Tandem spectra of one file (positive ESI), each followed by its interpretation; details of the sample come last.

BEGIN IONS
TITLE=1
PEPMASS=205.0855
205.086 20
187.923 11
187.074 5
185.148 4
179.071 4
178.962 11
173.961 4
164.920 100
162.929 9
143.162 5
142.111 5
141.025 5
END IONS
Reads as inorganic or metal-containing ion. It comes off at 1.1 min.

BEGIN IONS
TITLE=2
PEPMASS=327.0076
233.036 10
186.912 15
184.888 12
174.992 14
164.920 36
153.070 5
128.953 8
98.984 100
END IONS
Tentative composition C9H19Cl3O4P+. It comes off at 1.1 min.

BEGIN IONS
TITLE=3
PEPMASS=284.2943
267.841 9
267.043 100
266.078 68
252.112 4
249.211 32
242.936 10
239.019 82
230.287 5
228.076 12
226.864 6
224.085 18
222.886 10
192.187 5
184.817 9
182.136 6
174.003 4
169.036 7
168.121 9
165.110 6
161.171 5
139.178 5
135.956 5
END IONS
Tentative composition C18H38NO+. Much of the strong signal is not assigned to this ion. It comes off at 1.2 min.

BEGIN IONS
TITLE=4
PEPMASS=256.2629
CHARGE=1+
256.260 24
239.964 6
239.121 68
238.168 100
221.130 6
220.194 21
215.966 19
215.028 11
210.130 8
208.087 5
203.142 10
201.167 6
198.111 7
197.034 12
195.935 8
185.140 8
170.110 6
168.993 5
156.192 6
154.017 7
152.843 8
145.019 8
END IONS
Tentative composition C16H34NO+. This scan alone may not settle the call. Much of the strong signal is not assigned to this ion. It comes off at 1.3 min.

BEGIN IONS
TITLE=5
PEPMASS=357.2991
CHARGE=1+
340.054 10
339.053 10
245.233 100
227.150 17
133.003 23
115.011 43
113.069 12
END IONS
Composition C21H41O4+; not identified further. This scan alone may not settle the call. Much of the strong signal is not assigned to this ion. It comes off at 1.3 min.

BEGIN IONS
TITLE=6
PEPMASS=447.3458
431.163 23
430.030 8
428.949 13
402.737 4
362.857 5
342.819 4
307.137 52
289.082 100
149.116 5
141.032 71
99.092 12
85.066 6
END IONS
Tentative composition C28H47O4+. This scan alone may not settle the call. Much of the strong signal is not assigned to this ion. It comes off at 1.3 min.

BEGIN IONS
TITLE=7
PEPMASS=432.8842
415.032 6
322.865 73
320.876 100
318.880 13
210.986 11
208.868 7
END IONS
Reads as inorganic or metal-containing ion. It comes off at 1.3 min.

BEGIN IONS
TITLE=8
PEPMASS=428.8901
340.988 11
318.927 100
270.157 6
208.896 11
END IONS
Composition C9H16Cl6O4P+; not identified further. This scan alone may not settle the call. Much of the strong signal is not assigned to this ion. It comes off at 1.3 min.

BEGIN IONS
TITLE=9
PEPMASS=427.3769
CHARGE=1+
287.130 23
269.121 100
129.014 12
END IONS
Composition C26H51O4+; not identified further. This scan alone may not settle the call. Much of the strong signal is not assigned to this ion. It comes off at 1.4 min.

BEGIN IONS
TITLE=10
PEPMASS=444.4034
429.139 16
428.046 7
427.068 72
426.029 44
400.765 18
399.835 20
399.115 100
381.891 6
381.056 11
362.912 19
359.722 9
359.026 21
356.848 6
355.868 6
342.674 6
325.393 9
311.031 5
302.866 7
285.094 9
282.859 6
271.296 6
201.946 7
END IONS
Tentative composition C26H54NO4+. This scan alone may not settle the call. Much of the strong signal is not assigned to this ion. It comes off at 1.5 min.

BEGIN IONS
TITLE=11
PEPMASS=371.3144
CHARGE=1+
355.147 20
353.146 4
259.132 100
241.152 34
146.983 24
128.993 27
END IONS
Composition C22H43O4+; not identified further. This scan alone may not settle the call. Much of the strong signal is not assigned to this ion. It comes off at 1.6 min.

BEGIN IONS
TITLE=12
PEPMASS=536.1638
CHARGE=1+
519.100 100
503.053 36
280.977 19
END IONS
Reads as siloxane background ion. This scan alone may not settle the call. It comes off at 1.6 min.

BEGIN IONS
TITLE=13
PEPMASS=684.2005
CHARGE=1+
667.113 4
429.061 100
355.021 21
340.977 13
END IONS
Reads as siloxane background ion. This scan alone may not settle the call. It comes off at 1.8 min.

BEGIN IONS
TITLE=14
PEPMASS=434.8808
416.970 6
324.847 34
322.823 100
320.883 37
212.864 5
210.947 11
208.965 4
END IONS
Reads as inorganic or metal-containing ion. It comes off at 1.8 min.

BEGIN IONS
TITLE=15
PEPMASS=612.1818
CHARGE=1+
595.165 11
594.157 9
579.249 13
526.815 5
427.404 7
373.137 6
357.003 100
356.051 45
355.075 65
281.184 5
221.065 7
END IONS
Reads as siloxane background ion. This scan alone may not settle the call. It comes off at 1.9 min.

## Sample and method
Organism: Mus musculus
Instrument: LTQ Orbitrap Velos
Strain: C57BL/6J
Time: 4 days
Treatment: wild-type West Nile virus
Extract: MPLEx chloroform/methanol, lipid phase
Method: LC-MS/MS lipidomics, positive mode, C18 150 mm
Material: brain cortex
Data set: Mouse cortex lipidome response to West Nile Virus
Tags: omics, lipidomics, WNV
Accession: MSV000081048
